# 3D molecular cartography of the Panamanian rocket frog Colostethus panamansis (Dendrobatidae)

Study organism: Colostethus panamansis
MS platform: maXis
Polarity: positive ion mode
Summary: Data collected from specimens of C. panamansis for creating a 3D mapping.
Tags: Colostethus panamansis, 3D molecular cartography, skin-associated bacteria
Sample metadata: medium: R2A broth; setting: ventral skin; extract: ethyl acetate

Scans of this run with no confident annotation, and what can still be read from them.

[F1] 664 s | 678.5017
strong (>30%): 537.4832
medium (5-30%): 177.1026 225.2252 231.1348 270.2540 404.1803 407.1186 535.4745 [C34H63O4+] 538.4894 539.4918
Interpretation: Best ion formula, uncertain: C36H73NO8P+.

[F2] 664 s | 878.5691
strong (>30%): 575.5073 [C37H67O4+] 576.5029
medium (5-30%): 188.0922 [C8H14NO4+] 220.0403 237.2221 [C16H29O+] 304.0736 508.1953 [C21H35NO11P+] 575.4339 [C35H59O6+] 577.5210 [C37H69O4+] 795.5410 [C41H80O12P+]
Interpretation: Best ion formula, uncertain: C45H85NO13P+. This scan alone may not settle the call.
Possible structures for C45H84NO13P [M+H]+ (probability): CCCCCC=CCC=CCCCCCCCC(=O)OC(COC(=O)CCCCCCCCCCCCCCC)COP(=O)(O)OCCNCC1(O)OCC(O)C(O)C1O 30% | other 70%

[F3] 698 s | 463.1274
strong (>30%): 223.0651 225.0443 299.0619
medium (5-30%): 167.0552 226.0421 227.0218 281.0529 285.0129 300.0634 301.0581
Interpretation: No annotation.

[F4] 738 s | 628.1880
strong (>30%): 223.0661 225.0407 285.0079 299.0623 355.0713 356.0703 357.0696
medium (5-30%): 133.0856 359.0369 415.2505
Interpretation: Unassigned.

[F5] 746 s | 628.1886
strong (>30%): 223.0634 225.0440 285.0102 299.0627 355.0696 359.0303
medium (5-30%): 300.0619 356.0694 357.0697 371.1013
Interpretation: Likely siloxane background ion.

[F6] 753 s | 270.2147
strong (>30%): 168.0979 225.1619 [C12H21N2O2+]
medium (5-30%): 120.0997 140.1064 [C8H14NO+] 167.1166 [C9H15N2O+] 169.0844 207.1492 [C12H19N2O+] 224.1118 226.1609 270.2144
Interpretation: Ion C14H28N3O2+, likely [M+H]+ of C14H27N3O2; structure open. This scan alone may not settle the call.

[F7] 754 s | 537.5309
strong (>30%): 282.2780 [C18H36NO+]
medium (5-30%): 281.2934 [C18H37N2+] 283.2816 299.3107
weak (<5%): 109.1043 285.0481 286.0406 300.3159 461.2724 535.3298
Interpretation: [M+H]+ of C34H68N2O2; a weak lead is N-[2-(hexadecanoylamino)ethyl]hexadecanamide, CCCCCCCCCCCCCCCC(=O)NCCNC(=O)CCCCCCCCCCCCCCC or something close to it.
Possible structures for C34H68N2O2 [M+H]+ (probability): N-[2-(hexadecanoylamino)ethyl]hexadecanamide, CCCCCCCCCCCCCCCC(=O)NCCNC(=O)CCCCCCCCCCCCCCC 64% | other 36%

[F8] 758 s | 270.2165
strong (>30%): 225.1583 [C12H21N2O2+]
medium (5-30%): 98.0629 140.1043 167.1166 [C9H15N2O+] 168.1028 [C9H14NO2+] 169.0838 207.1521 226.1425 226.1677 270.2162 [C14H28N3O2+ (precursor)]
Interpretation: Best ion formula, uncertain: C14H28N3O2+.

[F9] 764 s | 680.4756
strong (>30%): 373.0424 495.2671 [C30H40O4P+] 551.3326 [C34H48O4P+] 552.3387 607.3855 [C38H56O4P+] 663.4521 [C42H64O4P+]
medium (5-30%): 329.0790 439.2023 [C26H32O4P+] 608.3898 664.4601
Interpretation: Best ion formula, uncertain: C42H67NO4P+. Class: Organic phosphoric acids and derivatives.

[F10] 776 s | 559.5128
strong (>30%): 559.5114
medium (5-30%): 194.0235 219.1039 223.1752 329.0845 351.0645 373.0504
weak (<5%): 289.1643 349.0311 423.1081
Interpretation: Best ion formula, uncertain: C34H68N2NaO2+. This ion alone may not settle the call.

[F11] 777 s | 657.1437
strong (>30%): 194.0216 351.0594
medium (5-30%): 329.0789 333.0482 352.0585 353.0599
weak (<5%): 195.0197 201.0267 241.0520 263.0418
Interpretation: Formula candidates: C29H30NaO16+, score 0.28.

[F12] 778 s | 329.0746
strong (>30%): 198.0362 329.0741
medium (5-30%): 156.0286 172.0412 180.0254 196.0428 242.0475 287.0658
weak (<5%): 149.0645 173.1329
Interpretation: Formula candidates: C14H12F3N2O4+, score 0.24. Losses from the precursor: C2H2O to 287.0658.

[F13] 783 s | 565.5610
strong (>30%): 282.2785 [C18H36NO+] 299.3029 [C18H39N2O+] 310.3081 [C20H40NO+]
medium (5-30%): 283.2840 309.3294 [C20H41N2+] 311.3119 327.3349 [C20H43N2O+] 329.0767 330.0766 565.5531
Interpretation: [M+H]+ of C36H72N2O2; a weak lead is N-[2-(hexadecanoylamino)ethyl]octadecanamide, CCCCCCCCCCCCCCCCCC(=O)NCCNC(=O)CCCCCCCCCCCCCCC or something close to it. This scan alone may not settle the call.
Possible structures for C36H72N2O2 [M+H]+ (probability): N-[2-(hexadecanoylamino)ethyl]octadecanamide, CCCCCCCCCCCCCCCCCC(=O)NCCNC(=O)CCCCCCCCCCCCCCC 67% | other 33%

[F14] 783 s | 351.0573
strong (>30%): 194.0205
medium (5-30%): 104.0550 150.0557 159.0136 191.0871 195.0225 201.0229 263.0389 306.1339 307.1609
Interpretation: Formula candidates: C11H16N2O9P+, score 0.09.

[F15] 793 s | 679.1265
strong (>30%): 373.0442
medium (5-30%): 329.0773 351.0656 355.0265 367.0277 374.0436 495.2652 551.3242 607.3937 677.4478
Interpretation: Formula candidates: C33H27O16+, score 0.23.

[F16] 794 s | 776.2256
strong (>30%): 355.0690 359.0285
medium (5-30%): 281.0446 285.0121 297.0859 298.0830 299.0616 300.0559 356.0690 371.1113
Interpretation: Likely siloxane background ion. This scan alone may not settle the call.

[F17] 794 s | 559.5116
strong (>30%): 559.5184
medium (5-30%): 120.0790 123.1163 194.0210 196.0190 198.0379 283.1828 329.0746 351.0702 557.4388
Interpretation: Best ion formula, uncertain: C34H68N2NaO2+. This ion alone may not settle the call.

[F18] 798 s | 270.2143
strong (>30%): 207.1487 [C12H19N2O+] 225.1595 [C12H21N2O2+] 226.1432
medium (5-30%): 126.0862 140.1048 148.0867 [C8H10N3+] 167.1162 [C9H15N2O+] 168.1004 [C9H14NO2+] 227.1496 251.0765
Interpretation: Best ion formula, uncertain: C14H28N3O2+. This scan alone may not settle the call.

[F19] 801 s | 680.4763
strong (>30%): 373.0420 495.2642 [C30H40O4P+] 496.2669 551.3262 [C34H48O4P+] 607.3900 [C38H56O4P+] 608.4007 663.4540 [C42H64O4P+]
medium (5-30%): 439.2025 [C26H32O4P+] 552.3350 664.4543 [C41H63NO4P+]
Interpretation: Best ion formula, uncertain: C42H67NO4P+.

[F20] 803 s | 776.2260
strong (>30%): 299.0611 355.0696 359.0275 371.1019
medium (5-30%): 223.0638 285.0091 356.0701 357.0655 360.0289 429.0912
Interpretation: Likely siloxane background ion.

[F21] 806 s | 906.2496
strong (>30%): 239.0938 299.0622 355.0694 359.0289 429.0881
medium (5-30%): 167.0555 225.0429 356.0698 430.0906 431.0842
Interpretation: Likely siloxane background ion.

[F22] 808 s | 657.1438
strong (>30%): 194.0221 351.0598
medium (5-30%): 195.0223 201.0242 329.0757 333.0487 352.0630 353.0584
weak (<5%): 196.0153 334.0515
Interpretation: Formula candidates: C29H30NaO16+, score 0.16.

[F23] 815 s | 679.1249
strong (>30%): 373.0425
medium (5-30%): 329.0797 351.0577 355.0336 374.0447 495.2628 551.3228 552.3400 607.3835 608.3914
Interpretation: Formula candidates: C33H27O16+, score 0.09.

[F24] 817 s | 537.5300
strong (>30%): 282.2801 [C18H36NO+]
medium (5-30%): 130.0868 [C6H12NO2+] 138.1364 194.0183 273.1761 281.2897 283.2858 299.3142 300.3144 420.4091
Interpretation: [M+H]+ of C34H68N2O2; a weak lead is N-[2-(hexadecanoylamino)ethyl]hexadecanamide, CCCCCCCCCCCCCCCC(=O)NCCNC(=O)CCCCCCCCCCCCCCC or something close to it.
Possible structures for C34H68N2O2 [M+H]+ (probability): N-[2-(hexadecanoylamino)ethyl]hexadecanamide, CCCCCCCCCCCCCCCC(=O)NCCNC(=O)CCCCCCCCCCCCCCC 47% | other 53%

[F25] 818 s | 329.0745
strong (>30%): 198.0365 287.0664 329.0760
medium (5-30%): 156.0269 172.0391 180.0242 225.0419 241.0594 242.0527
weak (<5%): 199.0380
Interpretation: Formula candidates: C14H12F3N2O4+, score 0.21; C12H17N4O3S2+, score 0.21. Losses from the precursor: C2H2O to 287.0664.

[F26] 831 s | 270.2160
strong (>30%): 168.1003 [C9H14NO2+] 225.1594 [C12H21N2O2+] 226.1445
medium (5-30%): 98.0624 126.0918 [C7H12NO+] 140.1054 [C8H14NO+] 148.0882 169.0867 169.1022 207.1532
Interpretation: Best ion formula, uncertain: C14H28N3O2+. This scan alone may not settle the call.

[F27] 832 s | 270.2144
strong (>30%): 168.1009 [C9H14NO2+] 225.1586 [C12H21N2O2+] 226.1391
medium (5-30%): 122.0941 [C3H12N3O2+] 140.1056 [C8H14NO+] 167.1188 [C9H15N2O+] 207.1507 [C12H19N2O+] 212.1231 227.1448 230.1394
Interpretation: Best ion formula, uncertain: C14H28N3O2+. This scan alone may not settle the call.

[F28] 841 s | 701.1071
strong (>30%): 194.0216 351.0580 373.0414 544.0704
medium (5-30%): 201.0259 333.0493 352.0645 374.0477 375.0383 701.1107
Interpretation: The ion at 351.0580 would be the monomer if this is a proton-bound dimer. Formula candidates: C24H29O24+, score 0.11.

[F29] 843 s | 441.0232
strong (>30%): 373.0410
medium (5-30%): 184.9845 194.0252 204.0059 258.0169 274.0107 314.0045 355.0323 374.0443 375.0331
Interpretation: Formula candidates: C17H14O12P+, score 0.54.

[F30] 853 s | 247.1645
strong (>30%): 124.0863 [C6H10N3+] 148.0883 [C8H10N3+]
medium (5-30%): 149.0850 162.1007 [C9H12N3+] 164.1188 [C9H14N3+] 165.1135 [C8H13N4+] 182.0148 204.1469 212.9971 245.1716
Interpretation: Best ion formula, uncertain: C12H19N6+. This scan alone may not settle the call.

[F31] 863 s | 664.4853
strong (>30%): 523.4700 [C33H63O4+] 524.4703
medium (5-30%): 95.0845 [C7H11+] 123.1167 [C9H15+] 194.0196 [C5H9NO5P+] 211.2053 [C14H27O+] 285.2405 [C17H33O3+] 358.1195 525.4781 622.0370
Interpretation: Likely the lipid PE 30:0 (C35H70NO8P, [M+H]+).

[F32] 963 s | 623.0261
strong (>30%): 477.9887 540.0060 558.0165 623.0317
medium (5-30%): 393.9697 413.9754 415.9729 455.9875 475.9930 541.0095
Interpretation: Likely inorganic or metal-containing ion.

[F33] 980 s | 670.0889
strong (>30%): 152.0559 622.0308 [C17H18N7O15P2+]
medium (5-30%): 97.0301 [C5H5O2+] 153.0499 [C3H9N2O5+] 247.1494 347.0296 383.7565 420.4174 602.0367 623.0380
Interpretation: Best ion formula, uncertain: C19H26N7O16P2+.
Possible structures for C19H25N7O16P2 [M+H]+ (probability): Nc1nc2c(ncn2C2OC(CO)C(OP(=O)(O)OCC3OC(n4ccc(=O)[nH]c4=O)C(O)C3OP(=O)(O)O)C2O)c(=O)[nH]1 38% | other 62%

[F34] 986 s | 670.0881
strong (>30%): 152.0564 622.0274 [C17H18N7O15P2+]
medium (5-30%): 153.0584 226.0783 284.0047 347.0264 386.0585 400.9268 445.2645 623.0358
Interpretation: Best ion formula, uncertain: C19H26N7O16P2+. This scan alone may not settle the call.
Possible structures for C19H25N7O16P2 [M+H]+ (probability): Nc1nc2c(ncn2C2OC(CO)C(OP(=O)(O)OCC3OC(n4ccc(=O)[nH]c4=O)C(O)C3OP(=O)(O)O)C2O)c(=O)[nH]1 24% | Nc1nc2c(ncn2C2OC(COP(=O)(O)O)C(O)C2OP(=O)(O)OCC2OC(n3ccc(=O)[nH]c3=O)C(O)C2O)c(=O)[nH]1 4% | Nc1nc2c(ncn2C2OC(COP(=O)(O)O)C(OP(=O)(O)OCC3OC(n4ccc(=O)[nH]c4=O)C(O)C3O)C2O)c(=O)[nH]1 3% | other 69%
